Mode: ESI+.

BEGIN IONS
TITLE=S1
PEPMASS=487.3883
112.113 9 C7H14N+
141.113 2
176.900 2
269.124 2
318.136 2
358.274 7 C23H36NO2+
359.281 3
376.276 4
445.342 34 C27H45N2O3+ (loss of C3H6)
446.347 11
447.343 2
487.389 100 C30H51N2O3+ precursor
END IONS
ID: [M]+ of C30H51N2O3; best candidate, uncertain: C=CC[N+]1(C2CC3C4CCC5CC(O)C(N6CCOCC6)CC5(C)C4CCC3(C)C2O)CCCC1. RT = 3.2 min.
Ranked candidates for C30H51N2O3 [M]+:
- C=CC[N+]1(C2CC3C4CCC5CC(O)C(N6CCOCC6)CC5(C)C4CCC3(C)C2O)CCCC1 63%
- none of these 37%

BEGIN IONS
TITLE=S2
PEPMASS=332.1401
118.995 6
134.023 5 C7H4NO2+
167.078 5
202.117 7
212.099 7
216.122 6
217.045 6
227.113 9
229.102 6
231.056 69 C12H8FN2O2+
232.063 10
244.964 5
249.040 5
249.066 10 C12H10FN2O3+ (loss of C5H9N)
271.104 6
314.133 15 C17H17FN3O2+ (loss of H2O)
315.136 9
332.141 100 C17H19FN3O3+ precursor
END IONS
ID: C17H19FN3O3+; most likely C17H18FN3O3 as [M+H]+. No structure assigned. RT = 3.5 min

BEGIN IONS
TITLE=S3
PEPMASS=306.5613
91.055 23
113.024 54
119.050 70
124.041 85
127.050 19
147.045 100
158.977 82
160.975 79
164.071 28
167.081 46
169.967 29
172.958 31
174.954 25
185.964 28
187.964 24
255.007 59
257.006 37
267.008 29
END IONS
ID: Fragments with one fitting formula: 91.055 C7H7+. Possible markers: 91.055 (benzyl or tropylium). Formula: undetermined. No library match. RT = 3.5 min

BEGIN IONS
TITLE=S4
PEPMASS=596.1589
114.035 15
128.054 79 C6H10NS+
144.044 100 C9H6NO+
160.043 40 C6H10NO2S+
174.057 42 C7H12NO2S+
186.055 43
203.080 26
244.107 46 C13H14N3O2+
300.050 17
304.081 14
318.067 48
330.124 29
332.080 24
336.074 52
338.083 12
350.090 34
376.130 20
552.160 23
END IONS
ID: C25H30N3O12S+; most likely C25H29N3O12S as [M+H]+. No structure assigned. Class: Carboxylic acids and derivatives. RT = 3.7 min.
Ranked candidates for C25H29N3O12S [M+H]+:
- Cc1onc(-c2ccccc2)c1C(=O)NC(C(=O)O)C1NC(C(=O)OC2OC(C(=O)O)C(O)C(O)C2O)C(C)(C)S1 (in silico) 17%
- none of these 83%

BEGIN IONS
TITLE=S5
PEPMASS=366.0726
92.051 16 C3H7FNO+
122.060 10 C7H8NO+
137.050 4 C7H6FN2+
152.073 18
153.080 3
182.029 7
216.012 4
289.064 4 C14H13N2O3S+ (loss of C2HF2N)
290.073 4
293.074 8
294.071 3
307.093 3
318.070 13 C15H10F2N3O3+ (loss of CH4S)
334.040 3
335.051 4
336.026 11 C14H8F2N3O3S+ (loss of C2H6)
351.044 5
366.074 100 C16H14F2N3O3S+ precursor
END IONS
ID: The ion is C16H14F2N3O3S+. Class: Benzimidazoles. RT = 3.7 min.
Ranked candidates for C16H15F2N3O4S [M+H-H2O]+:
- Pantoprazole, COc1ccnc(CS(=O)c2nc3cc(OC(F)F)ccc3[nH]2)c1OC 30%
- none of these 70%

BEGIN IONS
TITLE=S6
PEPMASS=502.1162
291.115 7
326.020 3
326.086 100 C18H14ClFN3+
327.086 24
328.083 35
329.042 7
329.091 3
502.121 3 C24H22ClFN3O6+ precursor
END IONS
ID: [M+H]+ of C24H21ClFN3O6; best candidate, uncertain: Cc1n2c(c[n+]1C1OC(C(=O)[O-])C(O)C(O)C1O)CN=C(c1ccccc1F)c1cc(Cl)ccc1-2. Class: Benzodiazepines. RT = 3.7 min.
Ranked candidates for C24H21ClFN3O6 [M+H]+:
- Cc1n2c(c[n+]1C1OC(C(=O)[O-])C(O)C(O)C1O)CN=C(c1ccccc1F)c1cc(Cl)ccc1-2 67%
- none of these 33%

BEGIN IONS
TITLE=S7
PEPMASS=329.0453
158.977 100 C7H5Cl2+
159.980 4
160.975 49 C4H2ClN2O3+
255.010 10 C11H9Cl2N2O+ (loss of C3H6O2)
256.999 5
329.043 16 C14H15Cl2N2O3+ precursor
END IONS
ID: [M+H]+ of C14H14Cl2N2O3; best candidate, uncertain: OCC1COC(Cn2ccnc2)(c2ccc(Cl)cc2Cl)O1. RT = 3.6 min.
Ranked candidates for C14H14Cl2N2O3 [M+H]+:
- OCC1COC(Cn2ccnc2)(c2ccc(Cl)cc2Cl)O1 67%
- none of these 33%

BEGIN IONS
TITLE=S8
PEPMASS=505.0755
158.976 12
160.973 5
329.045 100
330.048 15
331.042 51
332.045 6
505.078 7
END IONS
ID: Neutral losses: C6H8O6 to 329.045. Formula candidates: C24H18NaO11+ (97% of fragment height). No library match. RT = 3.4 min

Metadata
Organism or sample type: Homo sapiens
Instrument: maXis
Material: plasma
Title: S aureus infection biomarkers
